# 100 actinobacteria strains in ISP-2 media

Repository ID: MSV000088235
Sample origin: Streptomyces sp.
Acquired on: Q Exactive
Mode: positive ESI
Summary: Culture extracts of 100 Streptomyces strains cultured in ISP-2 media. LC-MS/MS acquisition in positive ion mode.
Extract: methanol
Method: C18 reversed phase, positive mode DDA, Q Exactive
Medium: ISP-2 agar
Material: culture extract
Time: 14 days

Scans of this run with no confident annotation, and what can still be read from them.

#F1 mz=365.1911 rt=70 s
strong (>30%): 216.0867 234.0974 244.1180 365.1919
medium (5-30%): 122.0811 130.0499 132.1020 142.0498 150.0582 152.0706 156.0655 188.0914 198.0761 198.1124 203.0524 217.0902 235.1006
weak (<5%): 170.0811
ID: Small ions: 142.0498 C6H8NO3+, 132.1020 C6H14NO2+, 130.0499 C5H8NO3+, 122.0811 C4H12NO3+. Candidate ion formulas, none certain: C15H29N2O8+, score 0.28.

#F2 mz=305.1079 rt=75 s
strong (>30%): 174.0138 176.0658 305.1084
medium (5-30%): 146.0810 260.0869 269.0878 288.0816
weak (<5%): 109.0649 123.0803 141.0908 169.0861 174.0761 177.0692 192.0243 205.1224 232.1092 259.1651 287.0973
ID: Neutral losses: NH3 to 288.0816, CH3NO to 260.0869, C5H7NO3 to 176.0658. Small ions: 146.0810 C6H12NO3+. Candidate ion formulas, none certain: C14H17N4O2S+, score 0.12; C12H22N2O3PS+, score 0.09.

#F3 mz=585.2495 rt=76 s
strong (>30%): 208.0604 [C10H10NO4+] 339.1551 387.1762 [C17H27N2O8+]
medium (5-30%): 110.0601 [C6H8NO+] 132.1019 [C6H14NO2+] 176.0706 [C10H10NO2+] 198.1125 [C10H16NO3+] 220.0605 [C11H10NO4+] 238.0710 [C11H12NO5+] 244.1180 [C11H18NO5+] 256.0815 [C11H14NO6+] 261.1446 [C11H21N2O5+] 307.1651 [C16H23N2O4+] 340.1585 351.1551 369.1657 405.1869 [C17H29N2O9+] 549.2289 [C23H37N2O13+]
ID: Ion C23H41N2O15+, likely [M+H]+ of C23H40N2O15; structure open. Estimated probability 0.76.

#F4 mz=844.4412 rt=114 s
strong (>30%): 602.3145 844.4402 [precursor]
medium (5-30%): 227.1026 [C10H15N2O4+] 257.1611 [C11H21N4O3+] 258.1449 275.1713 310.1394 328.1504 345.1770 376.2190 438.1981 456.2082 584.3041 585.2921 [C29H45O12+] 603.3167 715.3998 [C31H55N8O11+] 826.4307 [C36H60N9O13+]
weak (<5%): 199.1078 [C9H15N2O3+]
ID: Tentative composition C36H62N9O14+. Estimated probability 0.68.

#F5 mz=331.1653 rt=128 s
strong (>30%): 254.1175 [C16H16NO2+]
medium (5-30%): 239.1178 [C15H15N2O+] 255.1209 268.1332 [C17H18NO2+] 281.1284 [C17H17N2O2+] 282.1125 [C17H16NO3+] 296.1282 [C18H18NO3+] 299.1390 [C17H19N2O3+] 314.1384 [C18H20NO4+] 331.1651 [precursor]
weak (<5%): 224.1071 236.1072 240.1020 264.1017 271.1440 283.1162 285.1230 300.1427
ID: Ion C18H23N2O4+, likely [M+H]+ of C18H22N2O4; structure open. Estimated probability 0.82.

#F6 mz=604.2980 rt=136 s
strong (>30%): 227.1027 [C10H15N2O4+] 233.1286 [C13H17N2O2+] 261.1234 [C14H17N2O3+] 326.1712 [C15H24N3O5+] 360.1920 [C19H26N3O4+] 489.2346 [C24H33N4O7+] 604.2979 [precursor]
medium (5-30%): 116.0707 [C5H10NO2+] 136.0758 [C8H10NO+] 169.1336 [C9H17N2O+] 197.1285 [C10H17N2O2+] 229.1183 [C10H17N2O4+] 245.1134 [C10H17N2O5+] 327.1736 342.1815 [C19H24N3O3+] 441.2347 [C20H33N4O7+] 461.2393 [C23H33N4O6+] 490.2369
ID: [M+H]+ of C29H41N5O9; probably beta-casochemotide-1, CC(C)C(NC(=O)C1CCCN1C(=O)C(N)Cc1ccc(O)cc1)C(=O)NC(CCC(=O)O)C(=O)N1CCCC1C(=O)O or a near isomer. Likely class: Polypeptides. Estimated probability 0.74.
Structure candidates for C29H41N5O9 [M+H]+, most likely first: beta-casochemotide-1, CC(C)C(NC(=O)C1CCCN1C(=O)C(N)Cc1ccc(O)cc1)C(=O)NC(CCC(=O)O)C(=O)N1CCCC1C(=O)O 74% | something else 26%

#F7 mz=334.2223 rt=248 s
strong (>30%): 101.0597 [C5H9O2+] 113.0597 [C6H9O2+] 115.0755 [C6H11O2+] 123.0805
medium (5-30%): 109.0649 [C7H9O+] 111.0440 [C6H7O2+] 111.0805 [C7H11O+] 121.1008 [C9H13+] 137.0961 [C9H13O+] 139.0754 [C8H11O2+] 157.0860 [C8H13O3+] 169.0858 [C9H13O3+] 179.1067 [C11H15O2+] 293.0985 293.1364 313.0026 313.0168 313.0312
ID: Ion C16H32NO6+, likely [M+NH4]+ of C16H28O6; structure open. Estimated probability 0.84.

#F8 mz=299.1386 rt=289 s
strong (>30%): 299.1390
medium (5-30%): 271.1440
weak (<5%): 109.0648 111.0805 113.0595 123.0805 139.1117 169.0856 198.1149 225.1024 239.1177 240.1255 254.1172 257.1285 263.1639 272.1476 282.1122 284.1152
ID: Reads as metal adduct ion. Estimated probability 0.61.

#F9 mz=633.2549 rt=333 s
strong (>30%): 299.1389 [C17H19N2O3+] 633.2556 [precursor]
medium (5-30%): 205.0969 [C11H13N2O2+] 255.1123 [C15H15N2O2+] 283.1076 [C16H15N2O3+] 286.1311 300.1425 301.1180 [C16H17N2O4+] 315.1334 [C17H19N2O4+] 317.1127 [C16H17N2O5+] 327.1338 [C18H19N2O4+] 411.1552 [C22H23N2O6+] 427.1500 [C22H23N2O7+] 429.1653 [C22H25N2O7+]
weak (<5%): 190.0862 297.1232 369.1445 [C20H21N2O5+] 428.1542
ID: Tentative composition C33H37N4O9+. Estimated probability 0.66.

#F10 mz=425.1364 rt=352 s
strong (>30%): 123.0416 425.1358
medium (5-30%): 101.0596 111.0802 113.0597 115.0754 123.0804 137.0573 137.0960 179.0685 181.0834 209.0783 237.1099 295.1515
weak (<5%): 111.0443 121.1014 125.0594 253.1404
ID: Tentative composition C22H26KO6+. This ion alone may not settle the call.

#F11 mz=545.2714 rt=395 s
strong (>30%): 285.2424 [C17H33O3+]
medium (5-30%): 155.0104 [C3H8O5P+] 286.2458
weak (<5%): 109.1013 123.1168 211.2055 [C14H27O+] 261.0371 317.0632 335.0735 365.2090 373.2583
ID: Probably LPI 14:0, C23H45O12P, as [M+H]+. Estimated probability 0.78.

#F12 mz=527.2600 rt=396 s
strong (>30%): 155.0104 [C3H8O5P+] 285.2425 [C17H33O3+]
medium (5-30%): 109.1012 [C8H13+] 113.0597 [C6H9O2+] 123.0803 123.1168 [C9H15+] 211.2058 [C14H27O+] 286.2455 317.0634 [C9H18O10P+] 355.3209 365.2084 [C17H34O6P+]
weak (<5%): 109.0284 [C6H5O2+] 111.0804 111.1168 123.0418 131.0703 [C6H11O3+] 137.1324 373.2582
ID: Tentative composition C23H44O11P+. This ion alone may not settle the call. Estimated probability 0.83.

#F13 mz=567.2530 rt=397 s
strong (>30%): 283.0190 [C6H13NaO9P+] 285.2424 [C17H33O3+] 387.1908 [C17H33NaO6P+] 567.2538 [precursor]
medium (5-30%): 123.0803 176.9922 [C3H7NaO5P+] 203.0524 [C6H12NaO6+] 265.0083 [C6H11NaO8P+] 325.2355 [C17H34NaO4+] 388.1944 405.2014 [C17H35NaO7P+] 549.2430 [C23H43NaO11P+]
weak (<5%): 113.0596 [C6H9O2+] 137.0961 284.0222 286.2451 306.0347 357.0558 [C9H19NaO11P+]
ID: Tentatively the lipid LPI 14:0 (C23H45O12P, [M+Na]+). Estimated probability 0.53.

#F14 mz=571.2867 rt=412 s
strong (>30%): 311.2581 [C19H35O3+]
medium (5-30%): 155.0104 [C3H8O5P+] 237.2213 [C16H29O+] 312.2614
weak (<5%): 109.1012 111.0804 121.1012 123.0418 123.0805 123.1168 135.1168 149.1328 173.0210 219.2110 261.0370 317.0632 335.0737 399.2750
ID: Tentatively the lipid LPI 16:1 (C25H47O12P, [M+H]+). Estimated probability 0.64.

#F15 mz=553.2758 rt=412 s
strong (>30%): 155.0104 [C3H8O5P+] 311.2580 [C19H35O3+]
medium (5-30%): 109.0649 [C7H9O+] 109.1013 [C8H13+] 113.0599 [C6H9O2+] 121.1012 [C9H13+] 123.0415 123.0803 135.1169 [C10H15+] 137.1325 [C10H17+] 219.2106 [C16H27+] 237.2212 [C16H29O+] 312.2616 317.0628 [C9H18O10P+] 399.2737 [C22H39O6+] 447.1819
weak (<5%): 115.0752 [C6H11O2+] 123.1168 [C9H15+]
ID: Probably LPI 16:1, C25H47O12P, as [M+H-H2O]+. Estimated probability 0.70.
